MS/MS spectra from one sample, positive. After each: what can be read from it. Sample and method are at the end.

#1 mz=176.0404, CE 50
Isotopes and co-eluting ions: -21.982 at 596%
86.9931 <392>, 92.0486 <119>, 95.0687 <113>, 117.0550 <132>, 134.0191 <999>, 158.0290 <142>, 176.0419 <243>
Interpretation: Losses from the precursor: H2O to 158.0290. No formula scored well. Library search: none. It comes off at 9.0 min.

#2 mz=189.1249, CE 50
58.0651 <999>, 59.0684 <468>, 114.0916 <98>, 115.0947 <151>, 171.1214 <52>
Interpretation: No formula scored well. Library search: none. The spectrum may be mixed. It comes off at 6.2 min.

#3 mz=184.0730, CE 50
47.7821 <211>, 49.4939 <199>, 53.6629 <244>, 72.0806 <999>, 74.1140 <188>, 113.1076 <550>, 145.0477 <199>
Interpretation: The ion is C5H15NO4P+. A better scan would help confirm this. Some main peaks are unassigned, so the spectrum may be mixed. The spectrum may be mixed. It comes off at 11.4 min.

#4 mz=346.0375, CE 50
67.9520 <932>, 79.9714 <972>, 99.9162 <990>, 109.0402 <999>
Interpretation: Reads as inorganic or metal-containing ion. The spectrum may be mixed. It comes off at 11.3 min.

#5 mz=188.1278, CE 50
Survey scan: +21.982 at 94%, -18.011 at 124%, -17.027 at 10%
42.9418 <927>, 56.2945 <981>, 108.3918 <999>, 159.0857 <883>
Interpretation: Tentative composition C9H18NO3+. This ion alone may not settle the call. Some main peaks are unassigned, so the spectrum may be mixed. It comes off at 10.5 min.

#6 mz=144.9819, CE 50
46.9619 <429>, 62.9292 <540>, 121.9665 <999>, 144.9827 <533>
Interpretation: Reads as inorganic or metal-containing ion. A better scan would help confirm this. It comes off at 8.4 min.

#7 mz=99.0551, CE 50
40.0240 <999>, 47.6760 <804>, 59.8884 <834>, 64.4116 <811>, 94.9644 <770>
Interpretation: Tentative composition C4H7N2O+. Some main peaks are unassigned, so the spectrum may be mixed. It comes off at 5.0 min.

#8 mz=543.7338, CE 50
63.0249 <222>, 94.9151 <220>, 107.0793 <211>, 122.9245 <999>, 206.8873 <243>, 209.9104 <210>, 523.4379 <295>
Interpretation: Reads as inorganic or metal-containing ion. It comes off at 7.6 min.

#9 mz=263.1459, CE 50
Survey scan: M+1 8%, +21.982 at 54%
65.8087 <89>, 85.0281 <99> "C4H5O2+", 90.0549 <458> "C3H8NO2+", 132.0767 <999> "C4H10N3O2+"
Interpretation: The ion is C8H19N6O4+. Likely class: Carboxylic acids and derivatives. It comes off at 8.9 min.

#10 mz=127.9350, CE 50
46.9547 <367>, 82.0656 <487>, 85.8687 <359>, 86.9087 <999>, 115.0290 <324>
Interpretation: Reads as inorganic or metal-containing ion. It comes off at 7.5 min.

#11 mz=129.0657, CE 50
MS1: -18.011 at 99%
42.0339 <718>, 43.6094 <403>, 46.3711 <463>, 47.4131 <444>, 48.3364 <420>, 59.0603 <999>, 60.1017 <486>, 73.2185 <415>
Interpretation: Likely formula C5H8N2O2 ([M+H]+, ion C5H9N2O2+). Some main peaks are unassigned, so the spectrum may be mixed. It comes off at 5.3 min.

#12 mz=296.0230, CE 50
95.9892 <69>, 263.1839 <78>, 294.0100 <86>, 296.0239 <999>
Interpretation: Tentative composition C18H8ClNNa+. A better scan would help confirm this. It comes off at 9.8 min.

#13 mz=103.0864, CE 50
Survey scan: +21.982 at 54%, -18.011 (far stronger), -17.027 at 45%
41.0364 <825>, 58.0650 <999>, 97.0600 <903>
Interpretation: Likely formula C4H10N2O ([M+H]+, ion C4H11N2O+). It comes off at 5.3 min.

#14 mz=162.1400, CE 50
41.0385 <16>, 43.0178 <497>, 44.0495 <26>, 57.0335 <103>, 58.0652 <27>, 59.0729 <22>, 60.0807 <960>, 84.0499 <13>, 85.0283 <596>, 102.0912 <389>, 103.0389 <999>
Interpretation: No formula scored well. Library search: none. The spectrum may be mixed. It comes off at 7.5 min.

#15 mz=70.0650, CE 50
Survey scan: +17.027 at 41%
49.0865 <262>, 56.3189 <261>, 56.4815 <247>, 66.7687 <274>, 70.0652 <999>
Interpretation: The ion is C4H8N+. May be an in-source fragment. Some main peaks are unassigned, so the spectrum may be mixed. It comes off at 4.7 min.

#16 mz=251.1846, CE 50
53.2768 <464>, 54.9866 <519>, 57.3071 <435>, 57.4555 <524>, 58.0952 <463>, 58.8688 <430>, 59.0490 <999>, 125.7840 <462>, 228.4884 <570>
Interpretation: Tentative composition C12H27O5+. A better scan would help confirm this. Some main peaks are unassigned, so the spectrum may be mixed. It comes off at 5.0 min.

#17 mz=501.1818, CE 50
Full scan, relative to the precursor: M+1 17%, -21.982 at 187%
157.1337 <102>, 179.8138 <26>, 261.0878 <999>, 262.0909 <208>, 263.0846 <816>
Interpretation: Tentative composition C16H36N4NaO8S2+. The selected precursor is its M+2 isotope peak. It comes off at 9.6 min.

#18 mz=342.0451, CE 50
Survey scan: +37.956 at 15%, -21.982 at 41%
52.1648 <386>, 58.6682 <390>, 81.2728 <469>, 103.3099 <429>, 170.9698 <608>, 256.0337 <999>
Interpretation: Reads as inorganic or metal-containing ion. A better scan would help confirm this. It comes off at 9.0 min.

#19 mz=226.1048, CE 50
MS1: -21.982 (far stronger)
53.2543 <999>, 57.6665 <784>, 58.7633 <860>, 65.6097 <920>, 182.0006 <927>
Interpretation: The ion is C9H17NNaO4+. This ion alone may not settle the call. Some main peaks are unassigned, so the spectrum may be mixed. It comes off at 5.2 min.

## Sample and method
Organism: Homo sapiens (uninfected)
Instrument: Thermo Orbitrap Exploris 240
Treatment: vehicle (DMSO)
Time: 12 h
Health: uninfected
Material: red blood cells
Sample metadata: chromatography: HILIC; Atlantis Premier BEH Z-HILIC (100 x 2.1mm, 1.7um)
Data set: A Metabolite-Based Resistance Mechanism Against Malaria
